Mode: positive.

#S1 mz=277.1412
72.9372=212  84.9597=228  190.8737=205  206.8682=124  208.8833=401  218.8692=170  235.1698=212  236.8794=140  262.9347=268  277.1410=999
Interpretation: Likely inorganic or metal-containing ion. The spectrum may be mixed. Retention time: 736 s. Energy setting: 32.

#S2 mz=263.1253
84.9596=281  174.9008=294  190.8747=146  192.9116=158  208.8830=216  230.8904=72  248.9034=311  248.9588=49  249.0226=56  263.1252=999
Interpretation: Likely inorganic or metal-containing ion. The spectrum may be mixed. Retention time: 731 s. Energy setting: 32.

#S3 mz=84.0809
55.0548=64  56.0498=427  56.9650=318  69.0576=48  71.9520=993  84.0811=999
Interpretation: Ion formula C5H10N+; adduct and structure open. The spectrum may be mixed. Retention time: 733 s. Energy setting: 32.

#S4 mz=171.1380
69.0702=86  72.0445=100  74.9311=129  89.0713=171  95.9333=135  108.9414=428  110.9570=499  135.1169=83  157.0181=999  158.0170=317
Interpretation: Best ion formula, uncertain: C10H19O2+. The call may need more than this one scan. Some main peaks are unassigned, so the spectrum may be mixed. The spectrum may be mixed. Retention time: 732 s. Energy setting: 32.

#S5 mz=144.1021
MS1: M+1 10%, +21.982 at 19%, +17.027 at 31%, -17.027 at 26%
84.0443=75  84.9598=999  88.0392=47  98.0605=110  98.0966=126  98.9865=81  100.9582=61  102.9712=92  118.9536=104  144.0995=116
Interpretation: Ion formula C7H14NO2+; adduct and structure open. Some main peaks are unassigned, so the spectrum may be mixed. Retention time: 732 s. Energy setting: 32.

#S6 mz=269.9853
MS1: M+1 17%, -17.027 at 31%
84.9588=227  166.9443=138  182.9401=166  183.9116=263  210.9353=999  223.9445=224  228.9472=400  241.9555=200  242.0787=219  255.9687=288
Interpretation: Likely inorganic or metal-containing ion. Retention time: 734 s. Energy setting: 32.

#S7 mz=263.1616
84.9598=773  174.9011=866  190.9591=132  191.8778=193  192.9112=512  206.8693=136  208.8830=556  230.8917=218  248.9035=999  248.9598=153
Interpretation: Likely inorganic or metal-containing ion. The spectrum may be mixed. Retention time: 732 s. Energy setting: 32.

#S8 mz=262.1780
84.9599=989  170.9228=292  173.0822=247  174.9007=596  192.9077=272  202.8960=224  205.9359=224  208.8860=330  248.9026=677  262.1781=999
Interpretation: Ion formula C14H25NNaO2+; adduct and structure open. Another ion of the same compound would help confirm this. Some main peaks are unassigned, so the spectrum may be mixed. The spectrum may be mixed. Retention time: 734 s. Energy setting: 32.

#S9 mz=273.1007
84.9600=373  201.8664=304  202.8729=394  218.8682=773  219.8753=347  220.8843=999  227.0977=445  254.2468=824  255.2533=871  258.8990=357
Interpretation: Unknown. The spectrum may be mixed. Retention time: 732 s. Energy setting: 32.

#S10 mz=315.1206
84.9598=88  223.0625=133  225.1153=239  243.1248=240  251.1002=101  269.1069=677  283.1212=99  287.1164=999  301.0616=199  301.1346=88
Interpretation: Best ion formula, uncertain: C16H20NaO5+. This scan alone may not settle the call. Some main peaks are unassigned, so the spectrum may be mixed. The spectrum may be mixed. Retention time: 734 s. Energy setting: 32.

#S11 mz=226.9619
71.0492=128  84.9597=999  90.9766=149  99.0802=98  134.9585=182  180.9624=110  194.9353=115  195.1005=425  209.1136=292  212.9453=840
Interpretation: Unknown. The spectrum may be mixed. Retention time: 733 s. Energy setting: 32.

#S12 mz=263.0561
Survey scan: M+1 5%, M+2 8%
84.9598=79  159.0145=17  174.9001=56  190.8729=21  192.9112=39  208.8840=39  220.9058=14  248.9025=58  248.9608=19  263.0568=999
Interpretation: Likely inorganic or metal-containing ion. Retention time: 734 s. Energy setting: 32.

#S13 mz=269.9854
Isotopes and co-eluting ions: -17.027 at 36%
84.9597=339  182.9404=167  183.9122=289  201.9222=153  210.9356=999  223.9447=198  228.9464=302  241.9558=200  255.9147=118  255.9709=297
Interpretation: Likely inorganic or metal-containing ion. Retention time: 730 s. Energy setting: 32.

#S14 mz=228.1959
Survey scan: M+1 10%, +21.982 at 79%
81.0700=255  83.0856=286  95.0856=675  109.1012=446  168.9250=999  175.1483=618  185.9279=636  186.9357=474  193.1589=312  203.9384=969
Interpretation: Ion formula C13H26NO2+; adduct and structure open. Retention time: 731 s. Energy setting: 32.

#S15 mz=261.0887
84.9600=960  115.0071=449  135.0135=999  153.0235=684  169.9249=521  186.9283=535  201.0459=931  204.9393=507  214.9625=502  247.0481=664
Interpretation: Best ion formula, uncertain: C16H14NaO2+. Another ion of the same compound would help confirm this. The spectrum may be mixed. Retention time: 733 s. Energy setting: 32.

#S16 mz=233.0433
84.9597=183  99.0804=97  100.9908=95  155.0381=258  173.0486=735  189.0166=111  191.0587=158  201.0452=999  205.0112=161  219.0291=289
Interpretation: Unknown. The spectrum may be mixed. Retention time: 734 s. Energy setting: 32.

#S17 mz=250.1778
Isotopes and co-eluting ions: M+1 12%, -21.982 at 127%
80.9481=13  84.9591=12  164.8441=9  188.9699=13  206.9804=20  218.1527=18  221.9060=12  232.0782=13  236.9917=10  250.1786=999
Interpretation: Ion formula C13H25NNaO2+; adduct and structure open. Another ion of the same compound would help confirm this. Retention time: 731 s. Energy setting: 32.

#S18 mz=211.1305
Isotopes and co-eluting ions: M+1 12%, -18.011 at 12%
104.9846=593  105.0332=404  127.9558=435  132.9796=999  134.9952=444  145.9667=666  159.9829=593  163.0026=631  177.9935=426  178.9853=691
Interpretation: Unassigned. Retention time: 731 s. Energy setting: 32.

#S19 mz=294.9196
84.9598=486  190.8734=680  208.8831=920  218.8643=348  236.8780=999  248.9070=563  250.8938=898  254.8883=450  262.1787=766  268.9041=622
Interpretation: Likely inorganic or metal-containing ion. The spectrum may be mixed. Retention time: 731 s. Energy setting: 32.

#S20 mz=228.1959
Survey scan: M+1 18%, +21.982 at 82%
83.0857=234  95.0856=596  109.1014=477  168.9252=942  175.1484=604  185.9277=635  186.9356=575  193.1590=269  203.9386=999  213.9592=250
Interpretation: Ion formula C13H26NO2+; adduct and structure open. Some main peaks are unassigned, so the spectrum may be mixed. Retention time: 735 s. Energy setting: 32.

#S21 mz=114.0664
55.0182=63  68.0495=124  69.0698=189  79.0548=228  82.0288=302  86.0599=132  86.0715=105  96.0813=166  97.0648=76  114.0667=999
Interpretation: Ion formula C4H8N3O+; adduct and structure open. The spectrum may be mixed. Retention time: 733 s. Energy setting: 32.

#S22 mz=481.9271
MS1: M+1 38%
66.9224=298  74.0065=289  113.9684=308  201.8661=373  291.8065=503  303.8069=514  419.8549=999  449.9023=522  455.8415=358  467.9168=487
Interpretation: Likely inorganic or metal-containing ion. Retention time: 733 s. Energy setting: 32.

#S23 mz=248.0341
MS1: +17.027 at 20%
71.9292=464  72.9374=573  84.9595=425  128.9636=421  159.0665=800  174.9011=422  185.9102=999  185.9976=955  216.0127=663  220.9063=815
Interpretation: Likely inorganic or metal-containing ion. Retention time: 733 s. Energy setting: 32.

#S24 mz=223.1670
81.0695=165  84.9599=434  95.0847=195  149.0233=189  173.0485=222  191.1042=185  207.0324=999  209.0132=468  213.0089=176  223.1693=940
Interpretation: Small ions: 81.0695 C6H9+. The spectrum may be mixed. Retention time: 730 s. Energy setting: 32.

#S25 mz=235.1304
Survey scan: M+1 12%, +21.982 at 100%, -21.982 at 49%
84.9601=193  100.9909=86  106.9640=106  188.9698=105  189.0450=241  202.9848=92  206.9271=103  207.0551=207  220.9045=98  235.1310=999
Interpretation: Ion formula C12H20NaO3+; adduct and structure open. Another ion of the same compound would help confirm this. Retention time: 733 s. Energy setting: 32.

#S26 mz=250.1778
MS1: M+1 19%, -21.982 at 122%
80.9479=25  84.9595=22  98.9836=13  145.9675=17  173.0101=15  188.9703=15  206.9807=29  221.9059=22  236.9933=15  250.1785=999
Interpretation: Ion formula C13H25NNaO2+; adduct and structure open. Another ion of the same compound would help confirm this. Retention time: 735 s. Energy setting: 32.

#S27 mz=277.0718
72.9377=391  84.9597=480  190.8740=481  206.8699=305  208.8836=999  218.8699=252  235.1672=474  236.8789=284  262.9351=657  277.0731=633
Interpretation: Likely inorganic or metal-containing ion. The spectrum may be mixed. Retention time: 732 s. Energy setting: 32.

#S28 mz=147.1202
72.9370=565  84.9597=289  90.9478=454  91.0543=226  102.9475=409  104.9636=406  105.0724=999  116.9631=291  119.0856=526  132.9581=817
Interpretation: Losses from the precursor: C3H6 to 105.0724. The spectrum may be mixed. Retention time: 735 s. Energy setting: 32.

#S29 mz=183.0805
72.9374=90  90.9489=113  98.9841=334  102.9473=97  104.9630=138  105.0336=999[C7H5O+ (C6H6 lost)]  109.1014=91  127.0158=170  155.0474=94  168.9302=93
Interpretation: [M+H]+ of C13H10O; best candidate, uncertain: Benzophenone, O=C(c1ccccc1)c1ccccc1. The spectrum may be mixed. Retention time: 732 s. Energy setting: 32.
Candidates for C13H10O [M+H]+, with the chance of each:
- Benzophenone, O=C(c1ccccc1)c1ccccc1: 0.53
- 1-phenylhepta-2,4-diyn-1-one, CCC#CC#CC(=O)c1ccccc1: 0.08
- other: 0.39

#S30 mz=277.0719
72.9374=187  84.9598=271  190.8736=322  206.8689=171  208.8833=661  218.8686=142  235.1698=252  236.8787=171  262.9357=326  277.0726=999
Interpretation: Likely inorganic or metal-containing ion. The spectrum may be mixed. Retention time: 736 s. Energy setting: 32.

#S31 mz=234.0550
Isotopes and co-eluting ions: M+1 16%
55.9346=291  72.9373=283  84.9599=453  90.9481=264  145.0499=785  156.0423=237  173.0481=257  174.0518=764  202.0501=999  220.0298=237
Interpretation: Small ions: 145.0499 C6H9O4+. Retention time: 736 s. Energy setting: 32.

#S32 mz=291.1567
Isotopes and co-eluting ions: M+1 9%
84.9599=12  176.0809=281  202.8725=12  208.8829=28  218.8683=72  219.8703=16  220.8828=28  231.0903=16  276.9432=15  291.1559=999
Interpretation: Best ion formula, uncertain: C15H24NaO4+. This scan alone may not settle the call. Retention time: 736 s. Energy setting: 32.

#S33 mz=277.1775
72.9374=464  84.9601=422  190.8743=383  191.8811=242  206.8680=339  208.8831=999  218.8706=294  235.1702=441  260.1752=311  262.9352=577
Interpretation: Likely inorganic or metal-containing ion. The spectrum may be mixed. Retention time: 730 s. Energy setting: 32.

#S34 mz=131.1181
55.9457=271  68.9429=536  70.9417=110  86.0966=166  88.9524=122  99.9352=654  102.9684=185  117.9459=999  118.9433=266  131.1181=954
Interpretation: Likely inorganic or metal-containing ion. The spectrum may be mixed. Retention time: 735 s. Energy setting: 32.

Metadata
Organism: Homo sapiens
Acquired on: Thermo Q Exactive HF-X Orbitrap
Study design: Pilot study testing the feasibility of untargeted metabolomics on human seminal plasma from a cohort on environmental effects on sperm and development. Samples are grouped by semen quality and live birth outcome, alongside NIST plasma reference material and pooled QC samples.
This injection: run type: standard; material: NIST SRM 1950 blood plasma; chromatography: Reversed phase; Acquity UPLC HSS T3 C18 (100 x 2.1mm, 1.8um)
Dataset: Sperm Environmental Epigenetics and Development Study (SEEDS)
